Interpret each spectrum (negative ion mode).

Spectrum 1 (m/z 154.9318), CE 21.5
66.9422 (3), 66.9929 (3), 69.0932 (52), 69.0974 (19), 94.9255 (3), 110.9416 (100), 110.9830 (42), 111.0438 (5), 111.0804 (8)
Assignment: Reads as inorganic or metal-containing ion. Estimated probability 0.80. It comes off at 1.9 min.

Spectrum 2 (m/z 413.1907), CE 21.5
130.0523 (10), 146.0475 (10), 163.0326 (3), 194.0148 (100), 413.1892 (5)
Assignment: C23H29N2O3S-; most likely C23H30N2O3S as [M-H]-. No structure assigned. Estimated probability 0.72. It comes off at 1.9 min.
Possible structures for C23H30N2O3S [M-H]- (probability): Cc1ccc2nc(S(=O)(=O)Cc3cc(C(C)(C)C)c(O)c(C(C)(C)C)c3)[nH]c2c1 (in silico): 0.15; other: 0.85

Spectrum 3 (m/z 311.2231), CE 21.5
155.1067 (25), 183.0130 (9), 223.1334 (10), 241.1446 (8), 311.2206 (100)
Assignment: Ion formula probably C18H31O4-. The spectrum may be mixed. It comes off at 1.9 min.

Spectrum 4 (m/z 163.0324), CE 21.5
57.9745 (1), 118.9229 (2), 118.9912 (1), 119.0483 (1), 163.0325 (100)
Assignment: Reads as inorganic or metal-containing ion. A better scan would help confirm this. Estimated probability 0.78. It comes off at 1.9 min.

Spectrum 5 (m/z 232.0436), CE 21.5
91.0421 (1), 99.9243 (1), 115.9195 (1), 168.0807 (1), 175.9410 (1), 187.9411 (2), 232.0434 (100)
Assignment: Reads as inorganic or metal-containing ion. Estimated probability 0.80. It comes off at 1.9 min.

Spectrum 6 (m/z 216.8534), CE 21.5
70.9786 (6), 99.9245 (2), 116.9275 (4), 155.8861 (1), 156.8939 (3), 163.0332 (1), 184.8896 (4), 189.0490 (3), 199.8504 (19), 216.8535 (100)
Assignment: Reads as inorganic or metal-containing ion. Estimated probability 0.80. It comes off at 1.9 min.

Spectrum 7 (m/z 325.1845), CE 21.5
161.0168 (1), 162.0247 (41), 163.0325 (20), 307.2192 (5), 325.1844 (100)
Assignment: The ion is C18H29O3S-. A better scan would help confirm this. The spectrum may be mixed. It comes off at 1.9 min.

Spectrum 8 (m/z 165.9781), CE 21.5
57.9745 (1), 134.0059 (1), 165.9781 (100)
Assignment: Reads as inorganic or metal-containing ion. A better scan would help confirm this. Estimated probability 0.78. It comes off at 1.9 min.

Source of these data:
Organism: Solanum lycopersicum
Acquired on: Thermo Q Exactive Plus Orbitrap
Treatment: control (no waterlogging)
Strain: Moneymaker
Method: C30 reversed phase, negative mode
Material: roots
Extract: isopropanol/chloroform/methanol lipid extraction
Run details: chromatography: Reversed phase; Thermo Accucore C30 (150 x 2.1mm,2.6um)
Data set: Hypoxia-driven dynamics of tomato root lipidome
